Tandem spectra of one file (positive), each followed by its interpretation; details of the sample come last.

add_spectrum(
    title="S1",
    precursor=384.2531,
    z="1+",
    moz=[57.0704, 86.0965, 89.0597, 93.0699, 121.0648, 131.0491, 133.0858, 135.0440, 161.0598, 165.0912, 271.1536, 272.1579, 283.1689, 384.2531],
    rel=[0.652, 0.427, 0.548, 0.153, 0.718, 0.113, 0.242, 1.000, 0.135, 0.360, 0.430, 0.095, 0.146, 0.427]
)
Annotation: Fragment formulas: 135.0440 C8H7O2+, 121.0648 C8H9O+, 57.0704 C4H9+. Likely guineensine, CC(C)CNC(=O)C=CC=CCCCCCCC=Cc1ccc2c(c1)OCO2 or a close isomer (C24H33NO3, [M+H]+). Retention time: 436 s.
Chance of each structure for C24H33NO3 [M+H]+: guineensine, CC(C)CNC(=O)C=CC=CCCCCCCC=Cc1ccc2c(c1)OCO2, p=0.77 | something else, p=0.23

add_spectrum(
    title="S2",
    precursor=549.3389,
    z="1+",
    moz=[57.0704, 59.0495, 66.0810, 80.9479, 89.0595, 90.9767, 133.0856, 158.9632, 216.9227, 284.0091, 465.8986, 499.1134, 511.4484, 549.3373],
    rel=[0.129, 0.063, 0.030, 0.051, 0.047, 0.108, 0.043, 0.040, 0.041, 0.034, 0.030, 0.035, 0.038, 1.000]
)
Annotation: Low-mass fragments fit 89.0595 C4H9O2+, 59.0495 C3H7O+, 57.0704 C4H9+. Commonly read as 89.0595 (polyethylene glycol unit), though other structures fit. Formula: undetermined. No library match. Retention time: 439 s.

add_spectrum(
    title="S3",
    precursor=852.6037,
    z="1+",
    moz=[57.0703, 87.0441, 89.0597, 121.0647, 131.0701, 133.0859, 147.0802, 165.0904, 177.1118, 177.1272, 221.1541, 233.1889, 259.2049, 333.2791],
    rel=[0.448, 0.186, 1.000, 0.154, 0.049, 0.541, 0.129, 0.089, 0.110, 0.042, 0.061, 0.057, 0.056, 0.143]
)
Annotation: Low-mass fragments fit 133.0859 C6H13O3+, 89.0597 C4H9O2+, 87.0441 C4H7O2+, 57.0703 C4H9+. Commonly read as 133.0859 (polyethylene glycol unit), 89.0597 (polyethylene glycol unit), though other structures fit. Formula: undetermined. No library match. Retention time: 445 s.

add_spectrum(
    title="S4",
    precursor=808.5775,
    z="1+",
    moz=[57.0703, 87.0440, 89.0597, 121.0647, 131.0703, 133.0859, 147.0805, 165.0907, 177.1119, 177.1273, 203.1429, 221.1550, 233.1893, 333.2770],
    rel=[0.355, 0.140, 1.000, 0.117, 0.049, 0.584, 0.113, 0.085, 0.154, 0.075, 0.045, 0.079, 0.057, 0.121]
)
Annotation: Assigned ions: 133.0859 C6H13O3+, 89.0597 C4H9O2+. Likely formula C42H78O13 ([M+NH4]+, ion C42H82NO13+). Retention time: 446 s.

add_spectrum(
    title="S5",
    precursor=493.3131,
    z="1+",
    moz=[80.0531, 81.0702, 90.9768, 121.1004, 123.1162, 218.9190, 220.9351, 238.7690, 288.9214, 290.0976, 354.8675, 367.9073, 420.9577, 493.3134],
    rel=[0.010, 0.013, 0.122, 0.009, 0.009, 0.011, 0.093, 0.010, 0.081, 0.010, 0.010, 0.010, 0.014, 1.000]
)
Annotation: Ion formula C26H46NaO7+; adduct and structure open. Another ion of the same compound would help confirm this. Retention time: 435 s.

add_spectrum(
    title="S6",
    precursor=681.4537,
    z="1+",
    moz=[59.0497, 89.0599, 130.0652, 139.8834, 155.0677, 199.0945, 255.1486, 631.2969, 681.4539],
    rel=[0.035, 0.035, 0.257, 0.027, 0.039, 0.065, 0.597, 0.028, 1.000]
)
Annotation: Ion formula C36H66NaO10+; adduct and structure open. Another ion of the same compound would help confirm this. Retention time: 451 s.

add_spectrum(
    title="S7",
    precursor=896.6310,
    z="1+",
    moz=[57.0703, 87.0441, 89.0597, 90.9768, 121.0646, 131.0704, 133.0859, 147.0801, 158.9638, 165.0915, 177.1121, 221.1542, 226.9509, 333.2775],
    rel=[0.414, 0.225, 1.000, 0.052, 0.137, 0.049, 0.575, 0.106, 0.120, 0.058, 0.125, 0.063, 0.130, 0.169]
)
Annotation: Low-mass fragments fit 165.0915 C10H13O2+, 133.0859 C6H13O3+, 89.0597 C4H9O2+, 87.0441 C4H7O2+, 57.0703 C4H9+. Commonly read as 133.0859 (polyethylene glycol unit), 89.0597 (polyethylene glycol unit), though other structures fit. Formula: undetermined. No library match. Retention time: 443 s.

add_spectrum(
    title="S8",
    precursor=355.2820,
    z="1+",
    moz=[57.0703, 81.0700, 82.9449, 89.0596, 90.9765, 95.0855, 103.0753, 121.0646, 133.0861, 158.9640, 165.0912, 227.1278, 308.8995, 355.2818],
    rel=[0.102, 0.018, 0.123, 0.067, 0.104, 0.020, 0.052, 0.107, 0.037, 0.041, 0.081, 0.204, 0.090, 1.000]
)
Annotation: Low-mass fragments fit 133.0861 C6H13O3+, 103.0753 C5H11O2+, 95.0855 C7H11+, 89.0596 C4H9O2+, 57.0703 C4H9+. Commonly read as 133.0861 (polyethylene glycol unit), 89.0596 (polyethylene glycol unit), though other structures fit. Formula: undetermined. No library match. Retention time: 439 s.

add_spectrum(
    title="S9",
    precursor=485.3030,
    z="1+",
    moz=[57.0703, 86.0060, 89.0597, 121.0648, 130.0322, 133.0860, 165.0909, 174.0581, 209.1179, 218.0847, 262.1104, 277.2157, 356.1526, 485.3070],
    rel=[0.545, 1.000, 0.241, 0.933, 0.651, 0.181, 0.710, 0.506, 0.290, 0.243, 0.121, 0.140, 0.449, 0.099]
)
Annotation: Likely formula C25H41NO5S ([M+NH4]+, ion C25H45N2O5S+). A better scan would help confirm this. Retention time: 438 s.

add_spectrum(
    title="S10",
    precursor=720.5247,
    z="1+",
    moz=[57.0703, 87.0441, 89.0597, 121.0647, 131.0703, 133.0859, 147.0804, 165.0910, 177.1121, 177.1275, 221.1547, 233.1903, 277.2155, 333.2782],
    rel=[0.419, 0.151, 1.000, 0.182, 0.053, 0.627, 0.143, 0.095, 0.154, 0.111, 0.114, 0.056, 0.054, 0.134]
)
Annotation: Tentative formulas, best first: C38H74NO11+ 0.58. Assuming C38H74NO11+: assigned ions: 333.2782 C22H37O2+, 221.1547 C14H21O2+, 147.0804 C10H11O+, 121.0647 C8H9O+, 87.0441 C4H7O2+, 57.0703 C4H9+. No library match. Retention time: 449 s.

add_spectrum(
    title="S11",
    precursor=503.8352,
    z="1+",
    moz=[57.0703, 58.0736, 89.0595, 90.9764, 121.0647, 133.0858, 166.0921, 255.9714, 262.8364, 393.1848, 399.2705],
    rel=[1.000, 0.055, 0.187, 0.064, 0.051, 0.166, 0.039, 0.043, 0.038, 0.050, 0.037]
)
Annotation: Low-mass fragments fit 121.0647 C8H9O+, 89.0595 C4H9O2+, 57.0703 C4H9+. Commonly read as 89.0595 (polyethylene glycol unit), though other structures fit. Formula: undetermined. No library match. Retention time: 442 s.

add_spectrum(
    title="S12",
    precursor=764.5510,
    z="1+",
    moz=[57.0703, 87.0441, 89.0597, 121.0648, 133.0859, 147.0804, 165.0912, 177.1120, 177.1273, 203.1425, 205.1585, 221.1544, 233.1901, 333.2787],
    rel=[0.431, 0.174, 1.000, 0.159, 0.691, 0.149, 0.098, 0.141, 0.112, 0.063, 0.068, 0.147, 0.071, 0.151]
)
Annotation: Peaks explained: 133.0859 C6H13O3+, 89.0597 C4H9O2+, 57.0703 C4H9+. Likely formula C40H74O12 ([M+NH4]+, ion C40H78NO12+). Likely class: Benzene and substituted derivatives. Retention time: 447 s.

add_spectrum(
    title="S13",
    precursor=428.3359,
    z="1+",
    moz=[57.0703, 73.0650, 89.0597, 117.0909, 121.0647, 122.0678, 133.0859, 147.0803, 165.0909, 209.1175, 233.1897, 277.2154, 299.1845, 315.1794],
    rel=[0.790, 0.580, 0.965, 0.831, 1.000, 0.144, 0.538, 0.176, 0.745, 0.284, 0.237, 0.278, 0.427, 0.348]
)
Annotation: Fragment formulas: 299.1845 C16H27O5+, 165.0909 C10H13O2+, 121.0647 C8H9O+, 117.0909 C6H13O2+, 73.0650 C4H9O+, 57.0703 C4H9+. [M+NH4]+ of C24H42O5, probably CCOCCOCCOCCOCCOc1ccc(C(C)(C)CC(C)(C)C)cc1. Likely class: Benzene and substituted derivatives. Retention time: 441 s.
Chance of each structure for C24H42O5 [M+NH4]+: CCOCCOCCOCCOCCOc1ccc(C(C)(C)CC(C)(C)C)cc1, p=0.74 | something else, p=0.26

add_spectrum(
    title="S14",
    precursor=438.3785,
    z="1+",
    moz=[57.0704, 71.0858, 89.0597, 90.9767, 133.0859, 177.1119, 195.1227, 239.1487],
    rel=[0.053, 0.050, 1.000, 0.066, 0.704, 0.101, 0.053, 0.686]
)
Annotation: Main product ions: 239.1487 C10H23O6+, 195.1227 C8H19O5+, 71.0858 C5H11+, 57.0704 C4H9+. Likely formula C23H48O6 ([M+NH4]+, ion C23H52NO6+). Likely class: Organooxygen compounds. Retention time: 437 s.
Chance of each structure for C23H48O6 [M+NH4]+: 2-[2-[2-[2-(2-tridecoxyethoxy)ethoxy]ethoxy]ethoxy]ethanol, CCCCCCCCCCCCCOCCOCCOCCOCCOCCO, p=0.20 | CCCCCCCCCCCC(C)OCCOCCOCCOCCOCCO (in silico), p=0.11 | something else, p=0.69

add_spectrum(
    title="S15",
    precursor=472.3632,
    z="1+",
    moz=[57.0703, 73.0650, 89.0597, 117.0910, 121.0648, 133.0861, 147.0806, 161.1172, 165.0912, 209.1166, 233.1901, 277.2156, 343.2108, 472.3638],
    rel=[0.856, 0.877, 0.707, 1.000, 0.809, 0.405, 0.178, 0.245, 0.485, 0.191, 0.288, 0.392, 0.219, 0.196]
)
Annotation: Likely formula C26H46O6 ([M+NH4]+, ion C26H50NO6+). Likely class: Benzene and substituted derivatives. A better scan would help confirm this. Retention time: 436 s.
Chance of each structure for C26H46O6 [M+NH4]+: CCOCCOCCOCCOCCOCCOc1ccc(C(C)(C)CC(C)(C)C)cc1, p=0.40 | something else, p=0.60

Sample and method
Sample origin: Homo sapiens
Instrument: Q Exactive
Study design: Human stool samples were stored either dry or in buffer to optimise fecal metabolomics sample handling. Paired samples from the same specimens were compared between the two storage conditions, alongside blanks, washes and standard mixes.
Treatment: stored in buffer
Method: C18 RP UHPLC positive, Q Exactive
Material: stool
Study: Neurogerm Core buffer-stored samples.
